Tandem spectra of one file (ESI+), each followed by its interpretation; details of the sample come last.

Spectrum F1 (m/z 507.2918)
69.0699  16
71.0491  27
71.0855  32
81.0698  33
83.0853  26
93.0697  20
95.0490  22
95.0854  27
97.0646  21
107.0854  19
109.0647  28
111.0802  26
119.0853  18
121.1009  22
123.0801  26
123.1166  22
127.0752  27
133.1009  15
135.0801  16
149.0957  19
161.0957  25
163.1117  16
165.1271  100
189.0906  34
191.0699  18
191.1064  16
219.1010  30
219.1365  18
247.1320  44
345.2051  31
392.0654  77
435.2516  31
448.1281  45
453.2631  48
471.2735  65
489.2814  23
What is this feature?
Tentative composition C28H43O8+. Another ion of the same compound would help confirm this. Eluted at 286 s.
Peaks: 69.0699 C5H9+ | 71.0491 C4H7O+ | 71.0855 C5H11+ | 81.0698 C6H9+ | 83.0853 C6H11+ | 93.0697 C7H9+ | 95.0490 C6H7O+ | 95.0854 C7H11+ | 97.0646 C6H9O+ | 107.0854 C8H11+ | 109.0647 C7H9O+ | 111.0802 C7H11O+ | 119.0853 C9H11+ | 123.0801 C8H11O+ | 123.1166 C9H15+ | 127.0752 C7H11O2+ | 133.1009 C10H13+ | 135.0801 C9H11O+ | 149.0957 C10H13O+ | 161.0957 C11H13O+ | 163.1117 C11H15O+ | 165.1271 C11H17O+ | 189.0906 C12H13O2+ | 191.0699 C11H11O3+ | 191.1064 C12H15O2+ | 219.1010 C13H15O3+ | 219.1365 C14H19O2+ | 247.1320 C15H19O3+ | 345.2051 C21H29O4+ | 435.2516 C28H35O4+ loss of H8O4 | 453.2631 C28H37O5+ loss of 3 H2O | 471.2735 C28H39O6+ loss of 2 H2O

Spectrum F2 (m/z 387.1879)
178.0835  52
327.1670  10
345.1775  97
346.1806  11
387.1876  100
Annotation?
Losses from the precursor: C2H2O to 345.1775, C2H4O2 to 327.1670. Formula candidates: C19H28N2NaO5+ (75% of fragment height). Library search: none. Eluted at 286 s.

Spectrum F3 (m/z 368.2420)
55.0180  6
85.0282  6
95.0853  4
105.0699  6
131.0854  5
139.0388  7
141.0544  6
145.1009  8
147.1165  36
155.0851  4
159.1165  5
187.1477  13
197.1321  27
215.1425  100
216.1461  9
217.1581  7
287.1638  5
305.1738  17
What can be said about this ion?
Likely formula C20H30O5 ([M+NH4]+, ion C20H34NO5+). Much of the strong signal is not assigned to this ion. Eluted at 278 s.

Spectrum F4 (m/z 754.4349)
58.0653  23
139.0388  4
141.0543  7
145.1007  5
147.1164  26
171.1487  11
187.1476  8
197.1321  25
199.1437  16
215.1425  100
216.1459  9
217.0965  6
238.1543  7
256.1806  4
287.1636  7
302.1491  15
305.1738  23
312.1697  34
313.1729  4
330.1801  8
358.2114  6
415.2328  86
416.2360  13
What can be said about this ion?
Tentative composition C39H64NO13+. Another ion of the same compound would help confirm this. Eluted at 279 s.
Peaks: 139.0388 C7H7O3+ | 141.0543 C7H9O3+ | 145.1007 C11H13+ | 147.1164 C11H15+ | 187.1476 C14H19+ | 197.1321 C15H17+ | 215.1425 C15H19O+ | 287.1636 C18H23O3+ | 305.1738 C18H25O4+ | 415.2328 C21H35O8+

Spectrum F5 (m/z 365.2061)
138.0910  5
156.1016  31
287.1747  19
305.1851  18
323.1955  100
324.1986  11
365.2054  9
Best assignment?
Tentative composition C19H29N2O5+. Eluted at 286 s.
Peaks: 138.0910 C8H12NO+ | 156.1016 C8H14NO2+ | 287.1747 C17H23N2O2+ loss of C2H6O3 | 305.1851 C17H25N2O3+ loss of C2H4O2 | 323.1955 C17H27N2O4+ loss of C2H2O | 365.2054 C19H29N2O5+ (precursor)

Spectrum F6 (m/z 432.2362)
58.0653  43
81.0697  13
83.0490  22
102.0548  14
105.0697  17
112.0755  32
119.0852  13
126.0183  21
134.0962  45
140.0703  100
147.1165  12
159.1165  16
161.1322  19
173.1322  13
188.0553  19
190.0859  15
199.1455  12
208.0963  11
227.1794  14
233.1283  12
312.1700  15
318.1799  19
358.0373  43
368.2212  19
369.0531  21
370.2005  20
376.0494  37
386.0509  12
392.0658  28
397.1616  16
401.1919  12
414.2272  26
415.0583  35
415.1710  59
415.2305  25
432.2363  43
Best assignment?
Tentative composition C24H34NO6+. This scan alone may not settle the call. Eluted at 285 s.
Peaks: 58.0653 C3H8N+ | 81.0697 C6H9+ | 83.0490 C5H7O+ | 102.0548 C4H8NO2+ | 105.0697 C8H9+ | 112.0755 C6H10NO+ | 119.0852 C9H11+ | 126.0183 C5H4NO3+ | 134.0962 C9H12N+ | 140.0703 C7H10NO2+ | 147.1165 C11H15+ | 159.1165 C12H15+ | 161.1322 C12H17+ | 173.1322 C13H17+ | 188.0553 C7H10NO5+ | 190.0859 C11H12NO2+ | 208.0963 C11H14NO3+ | 227.1794 C17H23+ | 368.2212 C23H30NO3+ loss of CH2O2 + H2O | 370.2005 C22H28NO4+ loss of C2H6O2 | 414.2272 C24H32NO5+ loss of H2O | 432.2363 C24H34NO6+ (precursor)

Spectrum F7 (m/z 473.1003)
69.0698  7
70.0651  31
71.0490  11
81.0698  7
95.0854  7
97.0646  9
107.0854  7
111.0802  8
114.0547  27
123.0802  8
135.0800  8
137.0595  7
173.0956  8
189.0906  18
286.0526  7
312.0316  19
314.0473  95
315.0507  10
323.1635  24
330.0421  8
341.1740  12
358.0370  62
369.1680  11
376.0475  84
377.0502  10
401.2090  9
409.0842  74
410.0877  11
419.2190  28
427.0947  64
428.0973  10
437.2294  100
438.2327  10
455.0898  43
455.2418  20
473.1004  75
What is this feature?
Likely formula C22H20N2O8S ([M+H]+, ion C22H21N2O8S+). Eluted at 286 s.
Peaks: 69.0698 C5H9+ | 70.0651 C4H8N+ | 71.0490 C4H7O+ | 81.0698 C6H9+ | 95.0854 C7H11+ | 97.0646 C6H9O+ | 107.0854 C8H11+ | 111.0802 C7H11O+ | 114.0547 C5H8NO2+ | 123.0802 C8H11O+ | 135.0800 C9H11O+ | 137.0595 C8H9O2+ | 173.0956 C12H13O+ | 189.0906 C12H13O2+ | 286.0526 C15H12NO3S+ | 312.0316 C16H10NO4S+ | 314.0473 C16H12NO4S+ | 330.0421 C16H12NO5S+ | 358.0370 C17H12NO6S+ | 376.0475 C17H14NO7S+ loss of C5H7NO | 409.0842 C21H17N2O5S+ loss of CH2O2 + H2O | 427.0947 C21H19N2O6S+ loss of CH2O2 | 455.0898 C22H19N2O7S+ loss of H2O | 473.1004 C22H21N2O8S+ (precursor)

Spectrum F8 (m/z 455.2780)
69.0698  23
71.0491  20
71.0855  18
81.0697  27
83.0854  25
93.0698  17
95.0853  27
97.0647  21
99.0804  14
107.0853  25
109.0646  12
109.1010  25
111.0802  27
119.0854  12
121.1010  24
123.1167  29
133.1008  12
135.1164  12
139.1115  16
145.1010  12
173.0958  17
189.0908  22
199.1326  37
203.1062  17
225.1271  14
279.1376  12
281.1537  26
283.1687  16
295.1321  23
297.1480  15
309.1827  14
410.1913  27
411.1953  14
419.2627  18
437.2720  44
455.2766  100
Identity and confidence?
The ion is C28H39O5+. Eluted at 293 s.
Peaks: 69.0698 C5H9+ | 71.0491 C4H7O+ | 71.0855 C5H11+ | 81.0697 C6H9+ | 83.0854 C6H11+ | 93.0698 C7H9+ | 95.0853 C7H11+ | 97.0647 C6H9O+ | 99.0804 C6H11O+ | 107.0853 C8H11+ | 109.0646 C7H9O+ | 109.1010 C8H13+ | 111.0802 C7H11O+ | 119.0854 C9H11+ | 123.1167 C9H15+ | 133.1008 C10H13+ | 135.1164 C10H15+ | 139.1115 C9H15O+ | 145.1010 C11H13+ | 173.0958 C12H13O+ | 189.0908 C12H13O2+ | 199.1326 C11H19O3+ | 203.1062 C13H15O2+ | 225.1271 C16H17O+ | 279.1376 C19H19O2+ | 281.1537 C19H21O2+ | 283.1687 C19H23O2+ | 295.1321 C19H19O3+ | 297.1480 C19H21O3+ | 455.2766 C28H39O5+ (precursor)

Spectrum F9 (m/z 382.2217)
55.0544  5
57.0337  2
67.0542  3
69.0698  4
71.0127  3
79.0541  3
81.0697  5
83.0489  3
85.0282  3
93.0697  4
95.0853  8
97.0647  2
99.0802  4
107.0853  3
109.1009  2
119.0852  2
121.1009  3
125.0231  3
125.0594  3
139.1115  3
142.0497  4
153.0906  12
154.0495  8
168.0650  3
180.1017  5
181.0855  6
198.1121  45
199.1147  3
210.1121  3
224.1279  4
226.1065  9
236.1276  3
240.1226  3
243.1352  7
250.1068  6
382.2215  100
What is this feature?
Tentative composition C20H32NO6+. This scan alone may not settle the call. Eluted at 292 s.
Peaks: 55.0544 C4H7+ | 57.0337 C3H5O+ | 67.0542 C5H7+ | 69.0698 C5H9+ | 71.0127 C3H3O2+ | 79.0541 C6H7+ | 81.0697 C6H9+ | 83.0489 C5H7O+ | 85.0282 C4H5O2+ | 93.0697 C7H9+ | 95.0853 C7H11+ | 97.0647 C6H9O+ | 99.0802 C6H11O+ | 107.0853 C8H11+ | 109.1009 C8H13+ | 119.0852 C9H11+ | 125.0231 C6H5O3+ | 125.0594 C7H9O2+ | 139.1115 C9H15O+ | 142.0497 C6H8NO3+ | 153.0906 C9H13O2+ | 154.0495 C7H8NO3+ | 168.0650 C8H10NO3+ | 180.1017 C10H14NO2+ | 181.0855 C10H13O3+ | 198.1121 C10H16NO3+ | 210.1121 C11H16NO3+ | 224.1279 C12H18NO3+ | 226.1065 C11H16NO4+ | 236.1276 C13H18NO3+ | 240.1226 C12H18NO4+ | 250.1068 C13H16NO4+ | 382.2215 C20H32NO6+ (precursor)

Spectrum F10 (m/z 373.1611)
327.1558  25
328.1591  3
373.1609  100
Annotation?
Tentative composition C19H26NaO6+. Eluted at 288 s.
Peaks: 327.1558 C18H24NaO4+ loss of CH2O2 | 373.1609 C19H26NaO6+ (precursor)

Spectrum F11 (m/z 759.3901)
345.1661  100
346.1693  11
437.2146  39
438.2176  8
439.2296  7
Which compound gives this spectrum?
Tentative composition C39H60NaO13+. Another ion of the same compound would help confirm this. Eluted at 281 s.
Peaks: 345.1661 C18H26NaO5+ | 439.2296 C21H36NaO8+

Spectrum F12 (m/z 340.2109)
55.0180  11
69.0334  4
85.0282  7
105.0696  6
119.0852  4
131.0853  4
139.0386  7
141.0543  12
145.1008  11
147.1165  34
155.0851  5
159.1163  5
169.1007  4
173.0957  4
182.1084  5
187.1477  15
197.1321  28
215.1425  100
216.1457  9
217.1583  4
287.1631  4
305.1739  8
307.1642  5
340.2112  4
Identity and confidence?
Likely formula C18H26O5 ([M+NH4]+, ion C18H30NO5+). Eluted at 279 s.
Peaks: 55.0180 C3H3O+ | 69.0334 C4H5O+ | 85.0282 C4H5O2+ | 105.0696 C8H9+ | 119.0852 C9H11+ | 131.0853 C10H11+ | 139.0386 C7H7O3+ | 141.0543 C7H9O3+ | 145.1008 C11H13+ | 147.1165 C11H15+ | 155.0851 C12H11+ | 159.1163 C12H15+ | 169.1007 C13H13+ | 173.0957 C12H13O+ | 187.1477 C14H19+ | 197.1321 C15H17+ | 215.1425 C15H19O+ | 217.1583 C15H21O+ | 287.1631 C18H23O3+ loss of 2 H2O + NH3 | 305.1739 C18H25O4+ loss of H2O + NH3 | 340.2112 C18H30NO5+ (precursor)

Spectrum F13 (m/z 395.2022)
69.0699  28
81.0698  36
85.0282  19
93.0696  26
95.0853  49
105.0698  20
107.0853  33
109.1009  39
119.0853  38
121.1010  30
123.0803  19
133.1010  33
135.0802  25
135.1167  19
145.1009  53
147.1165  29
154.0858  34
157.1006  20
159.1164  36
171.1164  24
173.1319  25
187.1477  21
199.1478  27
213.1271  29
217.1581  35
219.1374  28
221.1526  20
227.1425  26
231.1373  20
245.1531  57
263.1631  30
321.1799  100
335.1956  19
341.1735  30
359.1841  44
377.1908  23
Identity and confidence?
Tentative composition C19H32NaO7+. Another ion of the same compound would help confirm this. Eluted at 291 s.
Peaks: 69.0699 C5H9+ | 81.0698 C6H9+ | 85.0282 C4H5O2+ | 93.0696 C7H9+ | 95.0853 C7H11+ | 105.0698 C8H9+ | 107.0853 C8H11+ | 109.1009 C8H13+ | 119.0853 C9H11+ | 123.0803 C8H11O+ | 133.1010 C10H13+ | 135.0802 C9H11O+ | 135.1167 C10H15+ | 145.1009 C11H13+ | 147.1165 C11H15+ | 157.1006 C12H13+ | 159.1164 C12H15+ | 171.1164 C13H15+ | 173.1319 C13H17+ | 187.1477 C14H19+ | 199.1478 C15H19+ | 213.1271 C15H17O+ | 217.1581 C15H21O+ | 219.1374 C14H19O2+ | 221.1526 C14H21O2+ | 227.1425 C16H19O+ | 245.1531 C16H21O2+ | 263.1631 C16H23O3+

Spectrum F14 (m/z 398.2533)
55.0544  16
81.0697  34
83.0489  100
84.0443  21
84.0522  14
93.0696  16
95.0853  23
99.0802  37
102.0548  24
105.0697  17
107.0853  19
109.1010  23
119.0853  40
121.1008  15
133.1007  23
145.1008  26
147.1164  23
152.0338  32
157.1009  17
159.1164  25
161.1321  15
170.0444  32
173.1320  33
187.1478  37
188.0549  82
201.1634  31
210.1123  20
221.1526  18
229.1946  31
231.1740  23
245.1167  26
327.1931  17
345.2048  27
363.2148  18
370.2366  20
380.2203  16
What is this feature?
Tentative composition C21H36NO6+. Eluted at 291 s.
Peaks: 55.0544 C4H7+ | 81.0697 C6H9+ | 83.0489 C5H7O+ | 84.0443 C4H6NO+ | 93.0696 C7H9+ | 95.0853 C7H11+ | 99.0802 C6H11O+ | 102.0548 C4H8NO2+ | 105.0697 C8H9+ | 107.0853 C8H11+ | 109.1010 C8H13+ | 119.0853 C9H11+ | 133.1007 C10H13+ | 145.1008 C11H13+ | 147.1164 C11H15+ | 152.0338 C7H6NO3+ | 157.1009 C12H13+ | 159.1164 C12H15+ | 161.1321 C12H17+ | 170.0444 C7H8NO4+ | 173.1320 C13H17+ | 187.1478 C14H19+ | 188.0549 C7H10NO5+ | 201.1634 C15H21+ | 210.1123 C11H16NO3+ | 221.1526 C14H21O2+ | 229.1946 C17H25+ | 231.1740 C16H23O+ | 345.2048 C21H29O4+ loss of 2 H2O + NH3 | 363.2148 C21H31O5+ loss of H2O + NH3

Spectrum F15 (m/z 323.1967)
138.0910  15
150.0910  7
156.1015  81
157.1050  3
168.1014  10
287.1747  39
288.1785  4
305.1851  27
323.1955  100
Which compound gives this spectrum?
Tentative composition C17H27N2O4+. Eluted at 286 s.
Peaks: 138.0910 C8H12NO+ | 150.0910 C9H12NO+ | 156.1015 C8H14NO2+ | 168.1014 C9H14NO2+ | 287.1747 C17H23N2O2+ loss of 2 H2O | 305.1851 C17H25N2O3+ loss of H2O | 323.1955 C17H27N2O4+ (precursor)

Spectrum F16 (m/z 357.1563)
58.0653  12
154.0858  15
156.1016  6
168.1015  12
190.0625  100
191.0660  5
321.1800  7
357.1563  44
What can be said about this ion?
Fragments with one fitting formula: 156.1016 C8H14NO2+, 154.0858 C8H12NO2+, 58.0653 C3H8N+. Formula candidates: C16H26N2O5P+ (84% of fragment height). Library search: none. Eluted at 282 s.

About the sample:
Source: Alternaria
MS platform: Q Exactive
Study design: Nearly 200 Alternaria isolates from a citizen-science soil collection were cultured in duplicate on Cheerios solid medium and extracted with ethyl acetate. LC-MS/MS profiling was used to assess chemical feature and scaffold diversity across ITS-based clades.
Method: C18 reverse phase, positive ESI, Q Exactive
Material: fungal culture extract
Extract: ethyl acetate
Time: 3 weeks
Study: Chemical and Genetic Fungal Diversity
